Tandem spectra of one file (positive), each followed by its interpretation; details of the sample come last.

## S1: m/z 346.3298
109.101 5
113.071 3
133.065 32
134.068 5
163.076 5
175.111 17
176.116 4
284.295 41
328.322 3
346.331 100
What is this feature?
C20H44NO3+; most likely C20H43NO3 as [M+H]+. No structure assigned. It comes off at 6.0 min.

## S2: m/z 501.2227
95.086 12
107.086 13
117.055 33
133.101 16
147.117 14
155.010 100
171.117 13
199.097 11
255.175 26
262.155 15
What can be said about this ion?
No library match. Formula: undetermined. Low-mass fragments fit 171.117 C13H15+, 147.117 C11H15+, 133.101 C10H13+, 117.055 C5H9O3+, 107.086 C8H11+, 95.086 C7H11+. It comes off at 6.1 min.

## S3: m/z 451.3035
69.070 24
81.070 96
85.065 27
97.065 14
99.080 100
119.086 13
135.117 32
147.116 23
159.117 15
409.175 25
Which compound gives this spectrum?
Best ion formula, uncertain: C26H43O6+. Confidence 0.80. It comes off at 6.1 min.
Peak assignments: 69.070 C5H9+ | 81.070 C6H9+ | 85.065 C5H9O+ | 97.065 C6H9O+ | 99.080 C6H11O+ | 119.086 C9H11+ | 135.117 C10H15+ | 147.116 C11H15+ | 159.117 C12H15+

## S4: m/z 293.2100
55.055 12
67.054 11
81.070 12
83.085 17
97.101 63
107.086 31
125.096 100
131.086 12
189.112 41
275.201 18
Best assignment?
Composition C18H29O3+; not identified further. A better scan would help confirm this. Confidence 0.98. It comes off at 6.3 min.
Peak assignments: 55.055 C4H7+ | 67.054 C5H7+ | 81.070 C6H9+ | 83.085 C6H11+ | 97.101 C7H13+ | 107.086 C8H11+ | 125.096 C8H13O+ | 131.086 C10H11+ | 275.201 C18H27O2+
Chance of each structure for C18H28O3 [M+H]+: 22% FA 18:4+1O, CCC=CCC1C(=O)C=CC1CCCCCCCC(=O)O | 4% 10-OPDA, CCC=CCC1C=CC(=O)C1CCCCCCCC(=O)O | 74% not listed

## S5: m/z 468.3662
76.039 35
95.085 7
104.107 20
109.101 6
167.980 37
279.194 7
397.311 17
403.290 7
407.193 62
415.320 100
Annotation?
Best ion formula, uncertain: C27H50NO5+. Confidence 0.82. It comes off at 6.7 min.
Peak assignments: 95.085 C7H11+ | 109.101 C8H13+ | 397.311 C27H41O2+ | 415.320 C27H43O3+

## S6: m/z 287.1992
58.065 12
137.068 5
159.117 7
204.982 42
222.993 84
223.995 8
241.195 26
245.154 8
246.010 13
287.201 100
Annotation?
Best ion formula, uncertain: C19H27O2+. It comes off at 6.9 min.

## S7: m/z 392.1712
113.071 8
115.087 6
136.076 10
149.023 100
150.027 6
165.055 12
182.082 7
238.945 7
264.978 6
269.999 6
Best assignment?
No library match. Formula: undetermined. Low-mass fragments fit 136.076 C8H10NO+, 113.071 C5H9N2O+. It comes off at 7.3 min.

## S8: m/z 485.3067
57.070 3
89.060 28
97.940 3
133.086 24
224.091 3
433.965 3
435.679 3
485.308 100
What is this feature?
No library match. Formula candidates: C24H46NaO8+ (64% of fragment height). Low-mass fragments fit 133.086 C6H13O3+, 89.060 C4H9O2+, 57.070 C4H9+. Commonly read as 133.086 (polyethylene glycol unit), 89.060 (polyethylene glycol unit), though other structures fit. It comes off at 7.4 min.

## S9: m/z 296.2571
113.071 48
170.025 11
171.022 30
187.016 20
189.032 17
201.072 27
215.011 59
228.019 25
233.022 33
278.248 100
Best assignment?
Composition C18H34NO2+; not identified further. Much of the strong signal is not assigned to this ion. It comes off at 7.6 min.

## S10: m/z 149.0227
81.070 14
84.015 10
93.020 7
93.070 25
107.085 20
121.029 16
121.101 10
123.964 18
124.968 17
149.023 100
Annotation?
Composition C8H5O3+; not identified further. It comes off at 7.6 min.

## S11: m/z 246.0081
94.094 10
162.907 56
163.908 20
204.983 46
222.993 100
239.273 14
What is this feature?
Likely inorganic or metal-containing ion. Confidence 0.80. It comes off at 8.3 min.

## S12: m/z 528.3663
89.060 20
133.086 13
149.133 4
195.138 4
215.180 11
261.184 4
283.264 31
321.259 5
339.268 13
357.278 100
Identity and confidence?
Best ion formula, uncertain: C32H50NO5+. Confidence 0.80. It comes off at 8.3 min.
Peak assignments: 149.133 C11H17+ | 195.138 C12H19O2+ | 215.180 C16H23+ | 283.264 C18H35O2+ | 339.268 C24H35O+ | 357.278 C24H37O2+

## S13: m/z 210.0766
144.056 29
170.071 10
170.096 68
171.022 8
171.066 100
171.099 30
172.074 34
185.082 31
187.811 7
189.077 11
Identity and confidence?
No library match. Formula: undetermined. Low-mass fragments fit 171.066 C9H7N4+, 144.056 C8H6N3+. It comes off at 11.5 min.

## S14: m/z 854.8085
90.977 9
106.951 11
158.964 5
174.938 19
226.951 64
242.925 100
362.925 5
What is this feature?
Reads as salt cluster ion (C12H12O24Na12K+). Confidence 0.93. It comes off at 11.9 min.

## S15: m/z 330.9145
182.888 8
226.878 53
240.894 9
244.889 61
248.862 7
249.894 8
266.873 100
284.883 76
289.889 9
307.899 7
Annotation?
Likely inorganic or metal-containing ion. Confidence 0.80. It comes off at 12.0 min.

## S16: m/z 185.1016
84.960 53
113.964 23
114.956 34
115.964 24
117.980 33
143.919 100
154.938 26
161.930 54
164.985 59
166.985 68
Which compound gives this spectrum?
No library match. Formula: undetermined. It comes off at 14.2 min.

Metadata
Organism: Mandrillus sphinx
Instrument: Q Exactive
Extract: 50% methanol
Method: LC-MS/MS, Q Exactive, DDA
Material: feces
Data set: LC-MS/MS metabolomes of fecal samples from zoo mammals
